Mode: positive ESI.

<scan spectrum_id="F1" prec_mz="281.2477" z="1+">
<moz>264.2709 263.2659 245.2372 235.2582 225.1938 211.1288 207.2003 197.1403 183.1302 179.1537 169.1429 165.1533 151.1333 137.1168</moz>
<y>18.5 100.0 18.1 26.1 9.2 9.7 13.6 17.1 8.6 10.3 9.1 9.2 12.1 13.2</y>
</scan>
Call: Ion formula C18H33O2+; adduct and structure open. A better scan would help confirm this. Much of the strong signal is not assigned to this ion. Eluted at 23.1 min.

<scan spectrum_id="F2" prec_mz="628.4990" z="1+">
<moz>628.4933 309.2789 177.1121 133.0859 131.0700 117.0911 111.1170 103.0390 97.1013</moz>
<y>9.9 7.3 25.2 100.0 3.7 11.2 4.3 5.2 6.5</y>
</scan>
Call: Tentatively CCCCCCCCCCCCCCOCCOCCOCCOCCOCCOCCOCCOCCOCCO or a related isomer (C32H66O10, [M+NH4]+). Likely class: Organooxygen compounds. Estimated probability 0.50. Eluted at 23.2 min.
Assigned peaks: 97.1013 C7H13+ | 103.0390 C4H7O3+ | 111.1170 C8H15+ | 117.0911 C6H13O2+ | 133.0859 C6H13O3+ | 177.1121 C8H17O4+ | 309.2789 C20H37O2+ | 628.4933 C32H70NO10+ (precursor)
Structure candidates for C32H66O10 [M+NH4]+, most likely first: 0.50 CCCCCCCCCCCCCCOCCOCCOCCOCCOCCOCCOCCOCCOCCO | 0.50 something else

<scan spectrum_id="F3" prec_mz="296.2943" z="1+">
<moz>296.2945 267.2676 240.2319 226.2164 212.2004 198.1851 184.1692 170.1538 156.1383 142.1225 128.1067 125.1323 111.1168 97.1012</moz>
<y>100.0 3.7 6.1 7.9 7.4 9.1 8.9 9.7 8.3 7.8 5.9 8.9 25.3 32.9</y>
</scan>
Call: Ion C19H38NO+, likely [M+H]+ of C19H37NO; structure open. Estimated probability 0.96. Eluted at 23.2 min.
Assigned peaks: 97.1012 C7H13+ (loss of C12H25NO) | 111.1168 C8H15+ (loss of C11H23NO) | 125.1323 C9H17+ (loss of C10H21NO) | 128.1067 C7H14NO+ (loss of C12H24) | 142.1225 C8H16NO+ (loss of C11H22) | 156.1383 C9H18NO+ (loss of C10H20) | 170.1538 C10H20NO+ (loss of C9H18) | 184.1692 C11H22NO+ (loss of C8H16) | 198.1851 C12H24NO+ (loss of C7H14) | 212.2004 C13H26NO+ (loss of C6H12) | 226.2164 C14H28NO+ (loss of C5H10) | 240.2319 C15H30NO+ (loss of C4H8) | 267.2676 C18H35O+ (loss of CH3N) | 296.2945 C19H38NO+ (precursor)

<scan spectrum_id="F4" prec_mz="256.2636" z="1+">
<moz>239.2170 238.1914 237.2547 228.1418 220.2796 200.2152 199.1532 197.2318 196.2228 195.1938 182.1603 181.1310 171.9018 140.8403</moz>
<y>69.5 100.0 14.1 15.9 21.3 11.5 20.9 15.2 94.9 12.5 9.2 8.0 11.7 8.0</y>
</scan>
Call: Best ion formula, uncertain: C16H34NO+. A better scan would help confirm this. Much of the strong signal is not assigned to this ion. Eluted at 23.3 min.

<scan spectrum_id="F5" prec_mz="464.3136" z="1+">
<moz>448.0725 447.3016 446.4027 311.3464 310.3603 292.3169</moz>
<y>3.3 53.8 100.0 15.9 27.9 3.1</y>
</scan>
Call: Ion formula C23H47NO6P+; adduct and structure open. A better scan would help confirm this. Much of the strong signal is not assigned to this ion. Eluted at 23.3 min.

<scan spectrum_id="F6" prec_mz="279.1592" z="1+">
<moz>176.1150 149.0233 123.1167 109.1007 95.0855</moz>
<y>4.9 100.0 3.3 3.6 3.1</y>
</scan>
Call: Tentatively Dibutyl phthalate, CCCCOC(=O)c1ccccc1C(=O)OCCCC or a related isomer (C16H22O4, [M+H]+). Likely class: Benzene and substituted derivatives. Estimated probability 0.50. Eluted at 23.3 min.
Assigned peaks: 149.0233 C8H5O3+ (loss of C8H18O)
Structure candidates for C16H22O4 [M+H]+, most likely first: 0.50 Dibutyl phthalate, CCCCOC(=O)c1ccccc1C(=O)OCCCC | 0.07 Diisobutyl phthalate, CC(C)COC(=O)c1ccccc1C(=O)OCC(C)C | 0.05 MEHP, CCCCC(CC)COC(=O)c1ccccc1C(=O)O | 0.38 something else

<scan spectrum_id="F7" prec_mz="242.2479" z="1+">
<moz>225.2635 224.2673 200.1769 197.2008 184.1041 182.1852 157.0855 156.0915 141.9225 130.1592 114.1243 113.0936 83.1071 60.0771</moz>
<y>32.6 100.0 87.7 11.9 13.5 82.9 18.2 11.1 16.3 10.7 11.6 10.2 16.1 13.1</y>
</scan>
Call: Best ion formula, uncertain: C15H32NO+. A better scan would help confirm this. Much of the strong signal is not assigned to this ion. Eluted at 23.4 min.

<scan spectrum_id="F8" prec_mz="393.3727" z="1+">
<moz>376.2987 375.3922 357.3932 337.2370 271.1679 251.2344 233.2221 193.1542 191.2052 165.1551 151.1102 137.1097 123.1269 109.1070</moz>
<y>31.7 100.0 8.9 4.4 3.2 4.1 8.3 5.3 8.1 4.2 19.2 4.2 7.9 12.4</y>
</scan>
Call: Best ion formula, uncertain: C26H49O2+. A better scan would help confirm this. Much of the strong signal is not assigned to this ion. Eluted at 23.4 min.

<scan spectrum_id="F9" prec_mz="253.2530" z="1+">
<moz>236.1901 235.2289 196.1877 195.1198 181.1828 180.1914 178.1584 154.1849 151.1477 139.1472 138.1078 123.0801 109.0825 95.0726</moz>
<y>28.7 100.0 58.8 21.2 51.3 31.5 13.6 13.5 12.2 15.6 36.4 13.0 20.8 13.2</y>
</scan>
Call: Small ions: 151.1477 C11H19+, 139.1472 C10H19+. No confident formula. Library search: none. Eluted at 23.4 min.

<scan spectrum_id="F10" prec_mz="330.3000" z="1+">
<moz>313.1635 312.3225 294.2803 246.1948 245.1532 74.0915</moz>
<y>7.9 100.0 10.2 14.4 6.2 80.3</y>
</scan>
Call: Best ion formula, uncertain: C19H40NO3+. Much of the strong signal is not assigned to this ion. Eluted at 23.4 min.

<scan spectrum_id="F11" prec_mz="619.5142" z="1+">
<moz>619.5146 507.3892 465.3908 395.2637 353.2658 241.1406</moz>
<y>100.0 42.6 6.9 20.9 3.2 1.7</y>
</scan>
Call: Likely inorganic or metal-containing ion. A better scan would help confirm this. Estimated probability 0.78. Eluted at 23.5 min.

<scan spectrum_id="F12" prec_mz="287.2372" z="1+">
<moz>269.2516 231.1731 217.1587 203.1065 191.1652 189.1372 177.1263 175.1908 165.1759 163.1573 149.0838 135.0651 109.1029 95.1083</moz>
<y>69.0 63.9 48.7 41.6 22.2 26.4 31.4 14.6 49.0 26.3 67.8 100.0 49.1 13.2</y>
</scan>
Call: Ion formula C20H31O+; adduct and structure open. A better scan would help confirm this. Much of the strong signal is not assigned to this ion. Eluted at 23.6 min.

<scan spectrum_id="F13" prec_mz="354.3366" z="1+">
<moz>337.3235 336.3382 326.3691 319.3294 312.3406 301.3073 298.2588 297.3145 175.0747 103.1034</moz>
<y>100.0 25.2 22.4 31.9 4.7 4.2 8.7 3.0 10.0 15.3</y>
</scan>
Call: Best ion formula, uncertain: C22H44NO2+. A better scan would help confirm this. Much of the strong signal is not assigned to this ion. Eluted at 23.7 min.

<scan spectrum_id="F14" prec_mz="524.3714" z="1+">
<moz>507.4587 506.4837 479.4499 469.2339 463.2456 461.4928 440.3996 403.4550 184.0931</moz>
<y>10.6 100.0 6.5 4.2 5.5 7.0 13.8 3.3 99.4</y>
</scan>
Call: Best ion formula, uncertain: C26H55NO7P+. A better scan would help confirm this. Much of the strong signal is not assigned to this ion. Eluted at 23.8 min.

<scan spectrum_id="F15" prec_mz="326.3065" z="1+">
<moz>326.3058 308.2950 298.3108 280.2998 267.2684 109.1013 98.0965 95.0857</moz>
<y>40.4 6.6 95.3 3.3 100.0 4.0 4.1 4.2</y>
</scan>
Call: Ion C20H40NO2+, likely [M+H]+ of C20H39NO2; structure open. Estimated probability 0.73. Eluted at 23.8 min.
Assigned peaks: 95.0857 C7H11+ | 98.0965 C6H12N+ | 267.2684 C18H35O+ (loss of C2H5NO) | 298.3108 C19H40NO+ (loss of CO) | 308.2950 C20H38NO+ (loss of H2O) | 326.3058 C20H40NO2+ (precursor)
Structure candidates for C20H39NO2 [M+H]+, most likely first: 0.13 N-(2-oxoethyl)octadecanamide, CCCCCCCCCCCCCCCCCC(=O)NCC=O | 0.87 something else

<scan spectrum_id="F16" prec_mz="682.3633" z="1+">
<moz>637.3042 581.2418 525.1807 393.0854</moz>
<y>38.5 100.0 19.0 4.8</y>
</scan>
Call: Mass differences fit C2H7N to 637.3042. Ranked ion formulas (unconfirmed): C31H56NO15+ (95% of fragment height). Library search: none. Eluted at 23.9 min.

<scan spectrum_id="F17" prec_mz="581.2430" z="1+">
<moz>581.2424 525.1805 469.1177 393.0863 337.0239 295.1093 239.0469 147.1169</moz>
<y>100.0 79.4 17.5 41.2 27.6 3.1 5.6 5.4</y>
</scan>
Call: Mass differences fit C4H8 to 525.1805. Small ions: 147.1169 C11H15+. No confident formula. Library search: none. Eluted at 23.9 min.

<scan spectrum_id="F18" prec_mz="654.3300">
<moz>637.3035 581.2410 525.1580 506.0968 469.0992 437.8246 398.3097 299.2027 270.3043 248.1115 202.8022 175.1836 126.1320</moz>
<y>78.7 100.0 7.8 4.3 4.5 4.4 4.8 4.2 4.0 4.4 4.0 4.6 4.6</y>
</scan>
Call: Ion C33H54NO8P2+, likely [M+NH4]+ of C33H50O8P2; structure open. A better scan would help confirm this. Estimated probability 0.71. Eluted at 24.0 min.
Assigned peaks: 581.2410 C29H43O8P2+ (loss of C4H11N) | 637.3035 C33H51O8P2+ (loss of NH3)
Structure candidates for C33H50O8P2 [M+NH4]+, most likely first: 0.25 CC(C)(C)c1ccc(OP2(=O)OCC3(CO2)COP(=O)(Oc2ccc(C(C)(C)C)cc2C(C)(C)C)OC3)c(C(C)(C)C)c1 | 0.75 something else

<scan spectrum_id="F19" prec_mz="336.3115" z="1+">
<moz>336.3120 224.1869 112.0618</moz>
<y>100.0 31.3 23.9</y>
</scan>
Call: [M+H]+ of C19H37N5; best candidate, uncertain: CC(C)(C)CC(C)(C)Nc1ncnc(NC(C)(C)CC(C)(C)C)n1. Likely class: Triazines. Estimated probability 0.51. Eluted at 24.1 min.
Assigned peaks: 224.1869 C11H22N5+ (loss of C8H16) | 336.3120 C19H38N5+ (precursor)
Structure candidates for C19H37N5 [M+H]+, most likely first: 0.51 CC(C)(C)CC(C)(C)Nc1ncnc(NC(C)(C)CC(C)(C)C)n1 | 0.06 2-N,4-N-bis(2-ethylhexyl)-1,3,5-triazine-2,4-diamine, CCCCC(CC)CNc1ncnc(NCC(CC)CCCC)n1 | 0.03 CCC(C)(C)C(C)(C)Nc1ncnc(NC(C)(C)C(C)(C)CC)n1 | 0.40 something else

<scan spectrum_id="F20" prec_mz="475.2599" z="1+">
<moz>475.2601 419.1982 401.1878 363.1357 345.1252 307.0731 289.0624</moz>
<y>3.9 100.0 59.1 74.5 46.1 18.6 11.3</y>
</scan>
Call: Mass differences fit C4H8 to 419.1982. Ranked ion formulas (unconfirmed): C27H40O5P+ (100% of fragment height); C29H35N2O4+ (98% of fragment height). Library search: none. Eluted at 24.2 min.

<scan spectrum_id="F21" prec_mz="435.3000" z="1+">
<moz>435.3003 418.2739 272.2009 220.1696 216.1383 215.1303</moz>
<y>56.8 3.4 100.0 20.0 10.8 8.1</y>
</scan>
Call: Ion C28H39N2O2+, likely [M+H]+ of C28H38N2O2; structure open. Estimated probability 0.89. Eluted at 24.2 min.
Assigned peaks: 216.1383 C14H18NO+ | 220.1696 C14H22NO+ | 272.2009 C18H26NO+ (loss of C10H13NO) | 435.3003 C28H39N2O2+ (precursor)

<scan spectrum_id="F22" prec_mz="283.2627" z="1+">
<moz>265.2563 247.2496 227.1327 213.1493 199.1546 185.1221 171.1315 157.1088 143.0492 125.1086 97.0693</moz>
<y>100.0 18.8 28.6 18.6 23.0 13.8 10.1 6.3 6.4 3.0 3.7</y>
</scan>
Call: Best ion formula, uncertain: C18H35O2+. Much of the strong signal is not assigned to this ion. Eluted at 24.2 min.

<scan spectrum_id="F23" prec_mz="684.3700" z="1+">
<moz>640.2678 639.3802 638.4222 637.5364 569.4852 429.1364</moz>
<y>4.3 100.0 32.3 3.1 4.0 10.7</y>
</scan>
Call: Likely siloxane background ion. A better scan would help confirm this. Estimated probability 0.93. Eluted at 24.3 min.

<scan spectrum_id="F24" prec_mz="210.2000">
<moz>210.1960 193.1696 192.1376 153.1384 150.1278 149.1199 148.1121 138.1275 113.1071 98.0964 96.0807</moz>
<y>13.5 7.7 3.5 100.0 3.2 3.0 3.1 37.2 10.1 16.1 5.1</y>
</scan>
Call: No confident formula. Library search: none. Eluted at 24.3 min.

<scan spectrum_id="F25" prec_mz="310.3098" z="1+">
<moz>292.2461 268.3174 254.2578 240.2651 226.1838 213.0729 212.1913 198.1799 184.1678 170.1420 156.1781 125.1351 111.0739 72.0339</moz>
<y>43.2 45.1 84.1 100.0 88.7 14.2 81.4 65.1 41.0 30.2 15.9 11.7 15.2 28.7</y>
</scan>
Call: Best ion formula, uncertain: C20H40NO+. Much of the strong signal is not assigned to this ion. Eluted at 24.3 min.

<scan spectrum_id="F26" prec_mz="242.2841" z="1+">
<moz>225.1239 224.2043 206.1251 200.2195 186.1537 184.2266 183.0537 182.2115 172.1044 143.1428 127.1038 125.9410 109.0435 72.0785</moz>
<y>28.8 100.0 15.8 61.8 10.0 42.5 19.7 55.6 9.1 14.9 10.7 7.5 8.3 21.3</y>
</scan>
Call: Best ion formula, uncertain: C16H36N+. Much of the strong signal is not assigned to this ion. Eluted at 24.4 min.

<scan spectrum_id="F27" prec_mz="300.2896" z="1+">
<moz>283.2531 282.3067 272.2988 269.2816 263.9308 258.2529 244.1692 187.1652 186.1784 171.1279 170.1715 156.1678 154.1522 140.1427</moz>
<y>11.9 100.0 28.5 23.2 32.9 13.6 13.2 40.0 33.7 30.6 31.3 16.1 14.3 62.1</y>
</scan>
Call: Ion formula C18H38NO2+; adduct and structure open. Much of the strong signal is not assigned to this ion. Eluted at 24.4 min.

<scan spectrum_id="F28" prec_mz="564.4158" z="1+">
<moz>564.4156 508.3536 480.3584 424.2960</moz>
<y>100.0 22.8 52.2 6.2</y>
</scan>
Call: Best ion formula, uncertain: C35H54N3O3+. Estimated probability 0.52. Eluted at 24.4 min.
Assigned peaks: 424.2960 C26H38N3O2+ (loss of C9H16O) | 480.3584 C30H46N3O2+ (loss of C5H8O) | 508.3536 C31H46N3O3+ (loss of C4H8) | 564.4156 C35H54N3O3+ (precursor)

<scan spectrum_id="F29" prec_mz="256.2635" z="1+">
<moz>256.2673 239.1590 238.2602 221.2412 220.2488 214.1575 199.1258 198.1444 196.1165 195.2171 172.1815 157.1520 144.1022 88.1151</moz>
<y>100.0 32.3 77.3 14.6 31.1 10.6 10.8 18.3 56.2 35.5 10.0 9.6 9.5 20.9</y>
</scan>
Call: No confident formula. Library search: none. Eluted at 24.5 min.

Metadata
Organism or sample type: Homo sapiens
Acquired on: LTQ Orbitrap Velos
Run details: time: 36 h; material: primary human airway epithelial cells; treatment: mock infection; method: lipidomics LC-MS/MS positive mode, HSS T3 column, LTQ Orbitrap Velos
Dataset: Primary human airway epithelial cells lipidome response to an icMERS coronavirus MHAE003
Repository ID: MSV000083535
